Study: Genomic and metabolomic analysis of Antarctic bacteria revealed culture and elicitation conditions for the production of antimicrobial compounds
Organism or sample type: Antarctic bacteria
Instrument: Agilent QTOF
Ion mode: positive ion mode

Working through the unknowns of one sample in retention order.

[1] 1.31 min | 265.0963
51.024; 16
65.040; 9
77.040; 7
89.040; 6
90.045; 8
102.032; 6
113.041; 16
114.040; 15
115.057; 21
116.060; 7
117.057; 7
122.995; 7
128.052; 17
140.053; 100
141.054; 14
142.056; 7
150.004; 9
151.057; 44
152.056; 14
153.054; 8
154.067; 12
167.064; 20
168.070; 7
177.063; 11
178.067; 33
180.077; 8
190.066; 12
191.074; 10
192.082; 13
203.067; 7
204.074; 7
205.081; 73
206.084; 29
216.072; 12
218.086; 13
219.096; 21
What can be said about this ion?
Mass differences fit C2H5NO2 to 190.066. C16H13N2O2+; most likely C16H12N2O2 as [M+H]+. No structure assigned. Some main peaks are unassigned, so the spectrum may be mixed.

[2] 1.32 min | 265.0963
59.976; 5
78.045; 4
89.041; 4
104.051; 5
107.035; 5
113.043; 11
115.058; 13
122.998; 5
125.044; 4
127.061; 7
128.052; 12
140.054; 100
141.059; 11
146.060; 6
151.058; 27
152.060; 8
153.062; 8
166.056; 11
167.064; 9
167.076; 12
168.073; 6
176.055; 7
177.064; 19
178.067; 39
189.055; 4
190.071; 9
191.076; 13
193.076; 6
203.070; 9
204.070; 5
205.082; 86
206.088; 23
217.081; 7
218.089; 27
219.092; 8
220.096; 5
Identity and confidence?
C16H13N2O2+; most likely C16H12N2O2 as [M+H]+. No structure assigned. Some main peaks are unassigned, so the spectrum may be mixed.

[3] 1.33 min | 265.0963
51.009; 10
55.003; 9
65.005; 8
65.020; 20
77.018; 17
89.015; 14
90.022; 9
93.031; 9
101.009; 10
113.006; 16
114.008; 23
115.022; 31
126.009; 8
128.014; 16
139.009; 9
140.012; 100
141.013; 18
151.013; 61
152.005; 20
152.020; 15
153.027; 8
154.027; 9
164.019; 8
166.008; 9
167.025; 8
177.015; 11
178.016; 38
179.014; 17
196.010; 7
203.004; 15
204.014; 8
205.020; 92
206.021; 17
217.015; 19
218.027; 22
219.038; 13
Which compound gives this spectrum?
Tentative composition C16H13N2O2+. This scan alone may not settle the call. Some main peaks are unassigned, so the spectrum may be mixed.

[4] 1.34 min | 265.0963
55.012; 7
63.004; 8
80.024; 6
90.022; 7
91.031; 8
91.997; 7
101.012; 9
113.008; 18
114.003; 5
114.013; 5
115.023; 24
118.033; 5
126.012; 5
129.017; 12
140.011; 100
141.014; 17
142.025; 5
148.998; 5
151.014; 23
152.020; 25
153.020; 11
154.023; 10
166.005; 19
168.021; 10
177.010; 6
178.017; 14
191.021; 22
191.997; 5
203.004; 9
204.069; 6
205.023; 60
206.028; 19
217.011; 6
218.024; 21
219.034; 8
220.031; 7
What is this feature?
Ion formula C16H13N2O2+; adduct and structure open. This scan alone may not settle the call. Some main peaks are unassigned, so the spectrum may be mixed.

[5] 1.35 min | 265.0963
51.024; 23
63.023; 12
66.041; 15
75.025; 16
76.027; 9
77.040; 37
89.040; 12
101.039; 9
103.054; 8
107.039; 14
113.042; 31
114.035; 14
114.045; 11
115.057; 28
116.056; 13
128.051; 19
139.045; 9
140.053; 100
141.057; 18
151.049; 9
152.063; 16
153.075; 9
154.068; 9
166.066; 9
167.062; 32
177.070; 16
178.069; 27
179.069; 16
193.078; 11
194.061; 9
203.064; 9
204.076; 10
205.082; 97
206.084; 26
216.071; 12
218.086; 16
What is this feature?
C16H13N2O2+; most likely C16H12N2O2 as [M+H]+. No structure assigned. Some main peaks are unassigned, so the spectrum may be mixed.

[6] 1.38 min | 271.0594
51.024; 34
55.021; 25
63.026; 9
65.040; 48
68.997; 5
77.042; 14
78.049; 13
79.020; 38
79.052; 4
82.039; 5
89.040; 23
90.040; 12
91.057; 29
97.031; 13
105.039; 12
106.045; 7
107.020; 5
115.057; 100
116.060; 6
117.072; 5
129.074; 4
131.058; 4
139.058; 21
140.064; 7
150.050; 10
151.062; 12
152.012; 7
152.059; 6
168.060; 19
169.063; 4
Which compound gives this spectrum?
Tentative composition C15H11O5+. This scan alone may not settle the call. Some main peaks are unassigned, so the spectrum may be mixed.

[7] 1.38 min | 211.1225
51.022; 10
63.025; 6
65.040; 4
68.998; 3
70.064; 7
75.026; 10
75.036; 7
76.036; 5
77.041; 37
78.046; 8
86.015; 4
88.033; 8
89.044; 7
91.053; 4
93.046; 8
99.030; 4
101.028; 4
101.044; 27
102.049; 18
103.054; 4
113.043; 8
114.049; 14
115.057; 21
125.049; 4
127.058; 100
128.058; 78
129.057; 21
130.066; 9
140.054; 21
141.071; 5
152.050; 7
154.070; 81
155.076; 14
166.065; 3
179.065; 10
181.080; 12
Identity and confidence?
Ion formula C14H15N2+; adduct and structure open. This scan alone may not settle the call. Some main peaks are unassigned, so the spectrum may be mixed.

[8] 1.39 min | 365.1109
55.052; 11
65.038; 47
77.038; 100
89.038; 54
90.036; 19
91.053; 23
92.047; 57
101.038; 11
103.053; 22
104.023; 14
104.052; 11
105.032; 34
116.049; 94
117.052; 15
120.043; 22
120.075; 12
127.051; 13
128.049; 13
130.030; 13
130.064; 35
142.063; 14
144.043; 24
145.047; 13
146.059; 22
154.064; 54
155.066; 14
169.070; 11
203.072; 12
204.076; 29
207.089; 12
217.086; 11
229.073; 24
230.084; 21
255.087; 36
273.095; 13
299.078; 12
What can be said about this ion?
Small ions: 101.038 C8H5+. Tentative formulas, best first: C20H17N2O5+ 0.34.
